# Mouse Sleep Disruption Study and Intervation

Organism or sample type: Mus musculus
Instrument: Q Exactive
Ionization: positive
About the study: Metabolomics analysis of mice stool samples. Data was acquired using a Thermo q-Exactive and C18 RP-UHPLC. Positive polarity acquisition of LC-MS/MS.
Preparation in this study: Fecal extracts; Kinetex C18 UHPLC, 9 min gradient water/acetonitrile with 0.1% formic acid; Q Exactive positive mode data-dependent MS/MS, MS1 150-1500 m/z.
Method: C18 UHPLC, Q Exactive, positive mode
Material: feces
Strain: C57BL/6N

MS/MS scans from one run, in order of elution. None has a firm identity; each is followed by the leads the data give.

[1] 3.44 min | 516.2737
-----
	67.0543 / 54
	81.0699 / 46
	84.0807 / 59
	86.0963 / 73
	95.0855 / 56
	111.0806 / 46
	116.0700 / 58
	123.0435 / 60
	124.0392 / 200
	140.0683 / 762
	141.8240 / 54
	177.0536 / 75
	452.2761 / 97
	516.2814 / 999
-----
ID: Low-mass fragments fit 116.0700 C5H10NO2+, 95.0855 C7H11+, 86.0963 C5H12N+, 84.0807 C5H10N+, 67.0543 C5H7+. No formula scored well. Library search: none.

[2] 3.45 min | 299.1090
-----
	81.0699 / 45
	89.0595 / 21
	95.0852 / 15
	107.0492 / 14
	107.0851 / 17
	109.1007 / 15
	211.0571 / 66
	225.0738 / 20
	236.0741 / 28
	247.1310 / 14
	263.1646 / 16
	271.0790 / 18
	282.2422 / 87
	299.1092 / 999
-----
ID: Neutral losses: C2H4 to 271.0790. Fragment formulas: 211.0571 C8H12NaO5+, 81.0699 C6H9+. Ion formula probably C12H20NaO7+. Confidence 0.55.

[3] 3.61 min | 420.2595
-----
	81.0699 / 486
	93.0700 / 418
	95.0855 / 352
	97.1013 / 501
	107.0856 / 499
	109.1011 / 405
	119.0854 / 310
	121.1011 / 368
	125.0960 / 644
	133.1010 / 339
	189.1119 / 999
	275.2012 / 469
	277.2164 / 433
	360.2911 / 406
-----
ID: Main product ions: 189.1119 C9H17O4+, 125.0960 C8H13O+, 107.0856 C8H11+, 97.1013 C7H13+. Ion formula probably C20H38NO8+. Confidence 0.70.

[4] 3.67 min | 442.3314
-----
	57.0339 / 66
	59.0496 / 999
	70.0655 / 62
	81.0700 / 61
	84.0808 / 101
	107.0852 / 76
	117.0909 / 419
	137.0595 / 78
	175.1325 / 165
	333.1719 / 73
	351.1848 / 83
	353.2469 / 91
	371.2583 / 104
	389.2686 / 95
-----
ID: Candidate ion formulas, none certain: C28H44NO3+ 0.88. The first would be C28H43NO3 as [M+H]+. If C28H44NO3+: main product ions: 117.0909 C6H13O2+, 59.0496 C3H7O+. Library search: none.

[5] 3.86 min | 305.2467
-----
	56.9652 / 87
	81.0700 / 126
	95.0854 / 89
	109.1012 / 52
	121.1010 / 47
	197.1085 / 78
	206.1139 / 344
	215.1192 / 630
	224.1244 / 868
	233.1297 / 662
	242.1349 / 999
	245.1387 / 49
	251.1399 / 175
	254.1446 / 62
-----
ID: Fragment formulas: 121.1010 C9H13+, 109.1012 C8H13+, 95.0854 C7H11+, 81.0700 C6H9+. Ion C20H33O2+, likely [M+H]+ of C20H32O2; structure open. Much of the strong signal is not assigned to this ion.

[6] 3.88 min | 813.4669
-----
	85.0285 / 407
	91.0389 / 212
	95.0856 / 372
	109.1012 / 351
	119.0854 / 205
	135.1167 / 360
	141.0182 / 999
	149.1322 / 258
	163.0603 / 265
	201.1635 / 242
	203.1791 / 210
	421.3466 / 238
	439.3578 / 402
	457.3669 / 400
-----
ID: Fragment formulas: 439.3578 C30H47O2+, 141.0182 C6H5O4+, 85.0285 C4H5O2+. Ion formula probably C42H69O15+. Confidence 0.59.

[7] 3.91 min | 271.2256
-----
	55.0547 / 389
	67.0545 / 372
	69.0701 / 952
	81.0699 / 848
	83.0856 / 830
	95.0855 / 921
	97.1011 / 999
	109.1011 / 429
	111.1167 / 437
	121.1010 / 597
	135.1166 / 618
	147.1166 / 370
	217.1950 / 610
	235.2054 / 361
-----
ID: Neutral losses: 2 H2O to 235.2054, 3 H2O to 217.1950. Fragment formulas: 97.1011 C7H13+, 95.0855 C7H11+, 69.0701 C5H9+. Composition C16H31O3+; not identified further. Class: Fatty Acyls. Confidence 1.00.

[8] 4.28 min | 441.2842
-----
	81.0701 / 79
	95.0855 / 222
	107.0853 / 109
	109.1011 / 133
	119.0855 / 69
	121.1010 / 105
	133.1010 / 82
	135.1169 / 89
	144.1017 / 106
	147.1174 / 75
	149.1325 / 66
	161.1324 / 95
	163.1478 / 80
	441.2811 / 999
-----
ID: Ion formula probably C24H41O7+. Another ion of the same compound would help confirm this. Confidence 0.89.

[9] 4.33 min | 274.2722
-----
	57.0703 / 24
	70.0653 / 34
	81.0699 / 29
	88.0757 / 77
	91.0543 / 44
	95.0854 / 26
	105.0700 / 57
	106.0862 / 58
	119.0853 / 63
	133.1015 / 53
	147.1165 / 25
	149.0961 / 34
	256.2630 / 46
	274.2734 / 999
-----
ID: Neutral losses: H2O to 256.2630. Assigned ions: 256.2630 C16H34NO+, 106.0862 C4H12NO2+, 88.0757 C4H10NO+, 70.0653 C4H8N+. Ion formula probably C16H36NO2+. Confidence 0.78.

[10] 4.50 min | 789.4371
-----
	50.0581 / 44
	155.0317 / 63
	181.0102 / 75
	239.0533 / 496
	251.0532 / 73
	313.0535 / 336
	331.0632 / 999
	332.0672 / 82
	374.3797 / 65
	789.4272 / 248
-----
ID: Ion C41H66NaO13+, likely [M+Na]+ of C41H66O13; structure open. Confidence 0.79.

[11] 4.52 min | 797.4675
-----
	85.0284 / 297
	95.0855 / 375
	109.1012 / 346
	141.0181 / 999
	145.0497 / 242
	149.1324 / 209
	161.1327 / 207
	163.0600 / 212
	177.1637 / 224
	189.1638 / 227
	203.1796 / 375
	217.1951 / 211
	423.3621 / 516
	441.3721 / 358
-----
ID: Peaks explained: 441.3721 C30H49O2+, 423.3621 C30H47O+, 203.1796 C15H23+, 141.0181 C6H5O4+, 109.1012 C8H13+, 95.0855 C7H11+. [M+H]+ of C42H68O14; a weak lead is Soyasaponin III, CC1(C)CC(O)C2(C)CCC3(C)C(=CCC4C5(C)CCC(OC6OC(C(=O)O)C(O)C(O)C6OC6OC(CO)C(O)C(O)C6O)C(C)(CO)C5CCC43C)C2C1 or something close to it. Confidence 0.52.
Candidates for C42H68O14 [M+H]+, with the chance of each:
- Soyasaponin III, CC1(C)CC(O)C2(C)CCC3(C)C(=CCC4C5(C)CCC(OC6OC(C(=O)O)C(O)C(O)C6OC6OC(CO)C(O)C(O)C6O)C(C)(CO)C5CCC43C)C2C1 (0.29)
- not listed (0.71)

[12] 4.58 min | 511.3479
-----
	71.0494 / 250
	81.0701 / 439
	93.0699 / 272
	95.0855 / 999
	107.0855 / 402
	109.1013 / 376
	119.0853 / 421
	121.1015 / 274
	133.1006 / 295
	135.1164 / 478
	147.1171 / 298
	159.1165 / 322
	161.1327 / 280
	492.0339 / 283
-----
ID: Low-mass fragments fit 135.1164 C10H15+, 119.0853 C9H11+, 107.0855 C8H11+, 95.0855 C7H11+, 81.0701 C6H9+. Candidate ion formulas, none certain: C25H51O10+ 0.31. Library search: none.

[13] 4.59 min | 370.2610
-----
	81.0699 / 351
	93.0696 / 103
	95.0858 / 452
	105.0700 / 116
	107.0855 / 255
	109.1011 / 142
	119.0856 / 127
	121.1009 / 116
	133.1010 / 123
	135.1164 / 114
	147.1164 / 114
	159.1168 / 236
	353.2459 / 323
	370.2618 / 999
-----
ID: Low-mass fragments fit 159.1168 C12H15+, 109.1011 C8H13+, 107.0855 C8H11+, 95.0858 C7H11+, 81.0699 C6H9+. No formula scored well. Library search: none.

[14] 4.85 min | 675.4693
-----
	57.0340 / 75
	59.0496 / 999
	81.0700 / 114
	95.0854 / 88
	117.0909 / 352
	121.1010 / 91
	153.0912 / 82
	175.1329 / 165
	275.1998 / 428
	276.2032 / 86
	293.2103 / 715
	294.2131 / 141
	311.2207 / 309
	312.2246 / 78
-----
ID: Low-mass fragments fit 121.1010 C9H13+, 95.0854 C7H11+, 81.0700 C6H9+, 59.0496 C3H7O+, 57.0340 C3H5O+. No formula scored well. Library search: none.

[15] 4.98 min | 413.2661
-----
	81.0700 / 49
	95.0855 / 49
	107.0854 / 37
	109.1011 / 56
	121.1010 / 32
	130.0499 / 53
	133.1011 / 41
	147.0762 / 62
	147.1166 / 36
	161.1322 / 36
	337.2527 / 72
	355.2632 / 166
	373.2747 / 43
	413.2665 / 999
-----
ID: Fragment formulas: 355.2632 C24H35O2+, 337.2527 C24H33O+. Ion C24H38NaO4+, likely [M+Na]+ of C24H38O4; structure open. Class: Steroids and steroid derivatives. Confidence 0.95.
Candidates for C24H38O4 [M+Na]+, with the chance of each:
- Apocholic acid, CC(CCC(=O)O)C1CCC2=C3CCC4CC(O)CCC4(C)C3CC(O)C21C (0.21)
- 3a,7k-chenodeoxy-cholic-acid, CC(CCC(=O)O)C1CCC2C3C(=O)CC4CC(O)CCC4(C)C3CCC12C (0.19)
- 6beta-Hydroxy-3-oxo-5beta-cholan-24-oic Acid, CC(CCC(=O)O)C1CCC2C3CC(O)C4CC(=O)CCC4(C)C3CCC12C (0.06)
- 3beta-Hydroxy-11-oxo-5beta-cholan-24-oic Acid, CC(CCC(=O)O)C1CCC2C3CCC4CC(O)CCC4(C)C3C(=O)CC12C (0.06)
- not listed (0.48)

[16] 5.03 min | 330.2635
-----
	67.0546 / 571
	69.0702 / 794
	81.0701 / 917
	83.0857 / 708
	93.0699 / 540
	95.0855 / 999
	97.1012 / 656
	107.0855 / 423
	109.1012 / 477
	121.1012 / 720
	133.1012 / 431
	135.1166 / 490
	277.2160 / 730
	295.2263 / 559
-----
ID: Neutral losses: H2O + NH3 to 295.2263. Main product ions: 277.2160 C18H29O2+, 121.1012 C9H13+, 95.0855 C7H11+, 83.0857 C6H11+, 81.0701 C6H9+, 69.0702 C5H9+. [M+NH4]+ of C18H32O4; a weak lead is CCCCCC1OC1CC1OC1CCCCCCCC(=O)O or something close to it. Confidence 0.51.
Candidates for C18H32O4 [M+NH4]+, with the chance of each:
- CCCCCC1OC1CC1OC1CCCCCCCC(=O)O (0.41)
- not listed (0.59)

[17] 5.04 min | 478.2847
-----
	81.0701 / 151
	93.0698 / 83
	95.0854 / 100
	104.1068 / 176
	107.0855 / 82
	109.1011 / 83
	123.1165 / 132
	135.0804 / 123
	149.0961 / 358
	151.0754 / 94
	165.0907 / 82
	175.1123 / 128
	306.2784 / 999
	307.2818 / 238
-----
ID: Low-mass fragments fit 123.1165 C9H15+, 109.1011 C8H13+, 104.1068 C5H14NO+, 95.0854 C7H11+, 81.0701 C6H9+. Possible markers: 104.1068 (choline). No formula scored well. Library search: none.

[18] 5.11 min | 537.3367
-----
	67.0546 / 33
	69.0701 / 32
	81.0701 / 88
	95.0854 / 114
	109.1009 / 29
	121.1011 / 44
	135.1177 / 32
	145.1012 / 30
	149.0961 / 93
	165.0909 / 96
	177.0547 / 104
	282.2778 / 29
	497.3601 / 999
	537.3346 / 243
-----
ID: Ion formula probably C28H50NaO8+. This scan alone may not settle the call. Much of the strong signal is not assigned to this ion.
